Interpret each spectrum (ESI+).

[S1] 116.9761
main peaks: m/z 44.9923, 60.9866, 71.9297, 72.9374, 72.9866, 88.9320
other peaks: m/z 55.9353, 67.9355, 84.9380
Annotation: Likely inorganic or metal-containing ion. (p = 0.80).

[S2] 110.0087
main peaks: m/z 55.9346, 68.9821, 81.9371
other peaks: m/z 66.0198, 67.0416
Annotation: Likely inorganic or metal-containing ion. (p = 0.80).

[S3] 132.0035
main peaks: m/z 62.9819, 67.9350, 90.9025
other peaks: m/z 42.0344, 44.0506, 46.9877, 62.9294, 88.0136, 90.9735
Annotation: Likely inorganic or metal-containing ion. (p = 0.80).

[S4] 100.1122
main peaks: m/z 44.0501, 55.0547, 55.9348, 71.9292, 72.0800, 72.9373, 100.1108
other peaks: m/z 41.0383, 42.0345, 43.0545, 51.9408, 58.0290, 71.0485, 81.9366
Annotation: C6H14N+; most likely C6H13N as [M+H]+. No structure assigned. Some main peaks are unassigned, so the spectrum may be mixed.

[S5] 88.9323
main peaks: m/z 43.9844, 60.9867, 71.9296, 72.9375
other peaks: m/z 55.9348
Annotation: Likely inorganic or metal-containing ion. (p = 0.80).

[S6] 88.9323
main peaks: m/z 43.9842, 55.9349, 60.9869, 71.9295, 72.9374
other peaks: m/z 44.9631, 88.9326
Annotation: Likely inorganic or metal-containing ion. (p = 0.80).

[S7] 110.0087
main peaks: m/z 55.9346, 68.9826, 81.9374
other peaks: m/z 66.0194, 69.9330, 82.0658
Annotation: Likely inorganic or metal-containing ion. (p = 0.80).

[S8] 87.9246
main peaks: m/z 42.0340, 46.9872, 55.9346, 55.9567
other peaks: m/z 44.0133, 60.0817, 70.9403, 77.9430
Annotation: Likely inorganic or metal-containing ion. (p = 0.80).

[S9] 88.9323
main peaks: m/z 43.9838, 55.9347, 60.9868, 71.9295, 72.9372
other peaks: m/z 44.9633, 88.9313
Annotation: Likely inorganic or metal-containing ion. (p = 0.80).

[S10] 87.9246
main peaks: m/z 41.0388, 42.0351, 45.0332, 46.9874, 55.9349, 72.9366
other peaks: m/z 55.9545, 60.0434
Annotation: Likely inorganic or metal-containing ion. (p = 0.80).

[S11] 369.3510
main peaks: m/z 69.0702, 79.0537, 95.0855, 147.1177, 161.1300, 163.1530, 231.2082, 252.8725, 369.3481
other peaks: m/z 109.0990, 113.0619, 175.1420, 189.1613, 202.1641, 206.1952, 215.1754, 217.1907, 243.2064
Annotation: The ion is C27H45+. Some main peaks are unassigned, so the spectrum may be mixed.

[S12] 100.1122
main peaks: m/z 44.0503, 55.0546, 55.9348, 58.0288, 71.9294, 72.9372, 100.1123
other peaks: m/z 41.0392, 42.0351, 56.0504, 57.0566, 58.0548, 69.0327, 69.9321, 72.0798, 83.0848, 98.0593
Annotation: C6H14N+; most likely C6H13N as [M+H]+. No structure assigned.

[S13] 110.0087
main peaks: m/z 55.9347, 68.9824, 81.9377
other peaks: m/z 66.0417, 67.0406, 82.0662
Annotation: Likely inorganic or metal-containing ion. (p = 0.80).

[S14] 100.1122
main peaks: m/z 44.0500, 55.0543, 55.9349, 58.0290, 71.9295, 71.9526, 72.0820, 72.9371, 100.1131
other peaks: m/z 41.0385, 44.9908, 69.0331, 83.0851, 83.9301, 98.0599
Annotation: C6H14N+; most likely C6H13N as [M+H]+. No structure assigned. Some main peaks are unassigned, so the spectrum may be mixed.

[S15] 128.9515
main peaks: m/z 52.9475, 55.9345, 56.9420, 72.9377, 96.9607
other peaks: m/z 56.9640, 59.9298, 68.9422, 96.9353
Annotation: Likely inorganic or metal-containing ion. (p = 0.80).

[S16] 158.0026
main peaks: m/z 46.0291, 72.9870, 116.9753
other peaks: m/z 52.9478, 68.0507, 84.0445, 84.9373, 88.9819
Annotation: Likely inorganic or metal-containing ion. (p = 0.80).

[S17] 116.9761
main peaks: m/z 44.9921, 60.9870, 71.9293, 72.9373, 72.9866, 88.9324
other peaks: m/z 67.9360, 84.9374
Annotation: Likely inorganic or metal-containing ion. (p = 0.80).

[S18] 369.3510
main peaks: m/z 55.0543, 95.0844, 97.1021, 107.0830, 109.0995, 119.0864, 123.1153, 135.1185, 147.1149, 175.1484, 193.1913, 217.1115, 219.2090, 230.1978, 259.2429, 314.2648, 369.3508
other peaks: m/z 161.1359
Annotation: Low-mass fragments fit 55.0543 C4H7+.

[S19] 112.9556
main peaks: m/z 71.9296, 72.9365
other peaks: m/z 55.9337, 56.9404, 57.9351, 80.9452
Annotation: Likely inorganic or metal-containing ion. (p = 0.80).

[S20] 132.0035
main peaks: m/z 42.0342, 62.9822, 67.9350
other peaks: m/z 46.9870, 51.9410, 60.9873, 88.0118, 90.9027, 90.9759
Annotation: Likely inorganic or metal-containing ion. (p = 0.80).

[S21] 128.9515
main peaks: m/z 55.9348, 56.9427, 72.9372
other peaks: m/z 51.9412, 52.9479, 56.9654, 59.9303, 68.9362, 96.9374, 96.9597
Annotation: Likely inorganic or metal-containing ion. (p = 0.80).

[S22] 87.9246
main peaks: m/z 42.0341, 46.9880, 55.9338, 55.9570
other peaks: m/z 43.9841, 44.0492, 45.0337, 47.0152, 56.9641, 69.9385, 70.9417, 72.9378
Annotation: Likely inorganic or metal-containing ion. (p = 0.80).

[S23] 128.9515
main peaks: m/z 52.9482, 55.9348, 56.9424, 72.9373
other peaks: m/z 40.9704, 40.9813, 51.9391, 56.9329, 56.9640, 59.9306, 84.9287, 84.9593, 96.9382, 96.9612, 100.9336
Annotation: Likely inorganic or metal-containing ion. (p = 0.80).

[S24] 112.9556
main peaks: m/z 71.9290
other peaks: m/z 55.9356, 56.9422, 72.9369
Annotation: Likely inorganic or metal-containing ion. (p = 0.80).

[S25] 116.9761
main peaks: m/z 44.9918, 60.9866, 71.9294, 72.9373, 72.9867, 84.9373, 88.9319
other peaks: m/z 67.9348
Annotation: Likely inorganic or metal-containing ion. (p = 0.80).

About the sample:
Sample origin: Homo sapiens
Acquired on: 6545 Q-TOF LC/MS
Study: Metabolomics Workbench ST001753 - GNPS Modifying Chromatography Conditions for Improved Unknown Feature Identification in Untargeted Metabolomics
